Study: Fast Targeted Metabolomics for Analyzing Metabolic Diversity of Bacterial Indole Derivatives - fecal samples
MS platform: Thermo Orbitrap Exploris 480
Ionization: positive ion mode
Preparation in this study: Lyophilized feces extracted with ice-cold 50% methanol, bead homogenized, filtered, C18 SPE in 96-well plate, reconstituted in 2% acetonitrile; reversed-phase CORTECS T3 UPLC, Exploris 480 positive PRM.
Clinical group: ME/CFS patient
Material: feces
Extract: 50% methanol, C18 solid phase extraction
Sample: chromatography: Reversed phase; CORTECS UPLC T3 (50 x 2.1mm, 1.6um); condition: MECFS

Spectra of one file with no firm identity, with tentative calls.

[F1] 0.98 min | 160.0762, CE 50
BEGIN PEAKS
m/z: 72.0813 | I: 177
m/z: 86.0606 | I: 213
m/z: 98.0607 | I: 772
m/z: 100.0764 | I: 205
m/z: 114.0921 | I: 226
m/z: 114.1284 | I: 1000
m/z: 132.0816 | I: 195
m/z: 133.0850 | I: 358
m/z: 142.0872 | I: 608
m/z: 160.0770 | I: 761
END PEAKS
C10H10NO+; most likely C10H9NO as [M+H]+. No structure assigned.

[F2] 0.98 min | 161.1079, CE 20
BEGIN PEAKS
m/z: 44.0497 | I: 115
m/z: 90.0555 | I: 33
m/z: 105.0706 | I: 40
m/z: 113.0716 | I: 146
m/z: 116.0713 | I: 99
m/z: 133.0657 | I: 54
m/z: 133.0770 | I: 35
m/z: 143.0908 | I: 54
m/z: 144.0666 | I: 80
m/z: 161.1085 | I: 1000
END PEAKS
The ion is C10H13N2+. This scan alone may not settle the call.

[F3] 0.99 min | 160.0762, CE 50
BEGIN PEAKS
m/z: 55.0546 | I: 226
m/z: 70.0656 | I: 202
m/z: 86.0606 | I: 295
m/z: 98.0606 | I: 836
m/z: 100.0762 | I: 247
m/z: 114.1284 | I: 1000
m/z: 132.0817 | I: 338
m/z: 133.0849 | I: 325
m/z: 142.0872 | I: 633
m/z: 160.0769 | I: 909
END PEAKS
C10H10NO+; most likely C10H9NO as [M+H]+. No structure assigned.
